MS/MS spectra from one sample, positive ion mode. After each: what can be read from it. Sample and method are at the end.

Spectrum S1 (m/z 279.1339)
83.050,15 <C5H7O+>
84.081,31 <C5H10N+>
85.029,16 <C4H5O2+>
85.065,18 <C5H9O+>
116.071,28 <C5H10NO2+>
121.101,19 <C9H13+>
122.060,14 <C7H8NO+>
131.085,14 <C10H11+>
135.048,17
136.076,50 <C8H10NO+>
141.102,31 <C7H13N2O+>
145.102,18
149.024,32 <C8H5O3+>
152.071,22 <C8H10NO2+>
163.087,17 <C9H11N2O+>
169.134,22
170.081,15 <C8H12NO3+>
187.075,15
187.111,18
194.082,22 <C10H12NO3+ (C4H7NO lost)>
202.108,15 <C9H16NO4+ (C5H3N lost)>
215.139,82
216.102,14 <C13H14NO2+ (CH5NO2 lost)>
217.134,21 <C13H17N2O+ (CH2O3 lost)>
219.057,20
233.092,28
233.132,51
234.113,21 <C13H16NO3+ (CH3NO lost)>
235.108,19 <C12H15N2O3+ (C2H4O lost)>
235.144,22 <C13H19N2O2+ (CO2 lost)>
243.112,22
261.050,14
261.088,50
261.124,165 <C14H17N2O3+ (H2O lost)>
262.106,32
279.135,999 <C14H19N2O4+ (precursor)>
Assignment: Likely formula C14H18N2O4 ([M+H]+, ion C14H19N2O4+). (p = 0.80). Retention time: 120 s.

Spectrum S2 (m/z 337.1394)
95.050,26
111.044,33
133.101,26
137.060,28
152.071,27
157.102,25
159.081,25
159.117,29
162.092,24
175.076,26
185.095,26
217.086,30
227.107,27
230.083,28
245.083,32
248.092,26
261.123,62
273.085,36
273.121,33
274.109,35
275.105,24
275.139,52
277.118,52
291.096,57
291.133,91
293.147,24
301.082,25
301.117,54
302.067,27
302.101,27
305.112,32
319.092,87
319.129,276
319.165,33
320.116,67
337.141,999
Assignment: Ion formula probably C16H21N2O6+. Retention time: 121 s.

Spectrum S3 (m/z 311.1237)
124.076,82 <C7H10NO+>
136.076,62 <C8H10NO+>
137.060,75 <C8H9O2+>
149.059,66 <C9H9O2+>
149.096,62 <C10H13O+>
152.071,61 <C8H10NO2+>
159.081,86 <C11H11O+>
161.096,56 <C11H13O+>
162.092,68 <C10H12NO+>
164.071,70 <C9H10NO2+>
173.096,60 <C12H13O+>
176.107,80 <C11H14NO+>
187.076,65 <C12H11O2+>
190.087,58 <C11H12NO2+>
204.102,97 <C12H14NO2+>
206.082,60 <C11H12NO3+>
209.117,103
220.097,101 <C12H14NO3+ (C2H5NO3 lost)>
222.113,73 <C12H16NO3+ (C2H3NO3 lost)>
230.083,67 <C13H12NO3+ (CH7NO3 lost)>
232.097,60 <C13H14NO3+ (CH5NO3 lost)>
237.112,59
247.106,124
248.091,140
249.124,96 <C13H17N2O3+ (CH2O3 lost)>
250.108,82 <C13H16NO4+ (CH3NO2 lost)>
251.102,102
265.120,193 <C13H17N2O4+ (CH2O2 lost)>
266.101,110
275.101,132
275.138,64
276.085,134
293.113,661 <C14H17N2O5+ (H2O lost)>
293.150,226
294.093,162
311.124,999 <C14H19N2O6+ (precursor)>
Assignment: Likely formula C14H18N2O6 ([M+H]+, ion C14H19N2O6+). (p = 0.85). Retention time: 122 s.

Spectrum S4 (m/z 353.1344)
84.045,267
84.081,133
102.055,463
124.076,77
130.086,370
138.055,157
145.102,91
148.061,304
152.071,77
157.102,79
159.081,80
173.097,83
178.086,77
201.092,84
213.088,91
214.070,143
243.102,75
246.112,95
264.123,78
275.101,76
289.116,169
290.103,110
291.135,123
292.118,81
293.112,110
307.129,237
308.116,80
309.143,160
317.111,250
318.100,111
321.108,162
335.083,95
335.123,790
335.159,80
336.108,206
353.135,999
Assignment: Composition C16H21N2O7+; not identified further. A better scan would help confirm this. Retention time: 124 s.

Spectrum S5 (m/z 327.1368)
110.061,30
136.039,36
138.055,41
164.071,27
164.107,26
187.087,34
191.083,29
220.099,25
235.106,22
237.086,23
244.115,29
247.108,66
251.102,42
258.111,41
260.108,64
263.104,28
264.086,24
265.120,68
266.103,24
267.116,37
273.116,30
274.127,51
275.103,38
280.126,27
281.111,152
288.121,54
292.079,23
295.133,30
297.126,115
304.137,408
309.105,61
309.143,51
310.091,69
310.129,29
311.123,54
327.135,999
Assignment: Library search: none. No formula scored well. Fragments with one fitting formula: 164.107 C10H14NO+, 110.061 C6H8NO+. Retention time: 128 s.

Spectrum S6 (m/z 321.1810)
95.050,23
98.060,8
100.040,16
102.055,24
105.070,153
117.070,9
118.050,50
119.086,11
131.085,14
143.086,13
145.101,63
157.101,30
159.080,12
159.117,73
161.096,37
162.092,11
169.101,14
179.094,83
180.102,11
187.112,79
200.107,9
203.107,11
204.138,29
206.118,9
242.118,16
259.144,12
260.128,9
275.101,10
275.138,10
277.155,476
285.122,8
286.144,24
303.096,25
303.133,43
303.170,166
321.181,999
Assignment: Ion formula probably C17H25N2O4+. Retention time: 130 s.

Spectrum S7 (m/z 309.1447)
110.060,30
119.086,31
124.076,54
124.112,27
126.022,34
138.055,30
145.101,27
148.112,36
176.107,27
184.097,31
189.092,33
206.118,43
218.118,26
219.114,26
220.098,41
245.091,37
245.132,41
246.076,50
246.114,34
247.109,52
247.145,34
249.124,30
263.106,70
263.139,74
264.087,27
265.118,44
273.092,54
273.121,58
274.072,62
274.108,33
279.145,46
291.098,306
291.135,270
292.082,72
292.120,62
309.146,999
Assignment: Composition C15H21N2O5+; not identified further. Retention time: 131 s.

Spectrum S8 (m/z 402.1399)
86.097,139
99.044,137 <C5H7O2+>
184.074,141 <C9H12O4+•>
187.076,123 <C12H11O2+>
205.087,131 <C12H13O3+>
213.091,159 <C14H13O2+>
215.107,131 <C14H15O2+>
229.087,185 <C14H13O3+>
231.102,180 <C14H15O3+>
233.081,162 <C13H13O4+>
241.086,126 <C15H13O3+>
246.150,126 <C15H20NO2+>
247.097,169 <C14H15O4+>
257.081,246
257.116,161
259.097,209 <C15H15O4+>
261.077,188 <C14H13O5+>
275.092,373 <C15H15O5+>
285.076,170 <C16H13O5+>
285.113,170
293.103,210 <C15H17O6+>
303.086,496 <C16H15O6+ (CH9NO4 lost)>
303.123,246
305.105,121
307.081,133
321.097,601 <C16H17O7+ (CH7NO3 lost)>
321.134,176
331.081,245
331.118,216
339.107,467
349.092,746 <C17H17O8+ (2 H2O + NH3 lost)>
349.130,254
367.102,999
367.140,219
384.123,164
385.111,542
Assignment: Likely formula C17H20O10 ([M+NH4]+, ion C17H24NO10+). (p = 0.97). Retention time: 134 s.

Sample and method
Source given for the study: environmental samples
MS platform: Q Exactive
Preparation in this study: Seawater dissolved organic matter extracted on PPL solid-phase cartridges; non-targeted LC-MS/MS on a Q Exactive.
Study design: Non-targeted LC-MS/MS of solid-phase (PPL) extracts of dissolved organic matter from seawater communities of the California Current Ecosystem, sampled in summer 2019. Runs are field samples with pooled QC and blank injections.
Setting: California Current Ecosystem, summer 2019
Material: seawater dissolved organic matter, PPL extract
Extract: PPL solid-phase extraction
Study: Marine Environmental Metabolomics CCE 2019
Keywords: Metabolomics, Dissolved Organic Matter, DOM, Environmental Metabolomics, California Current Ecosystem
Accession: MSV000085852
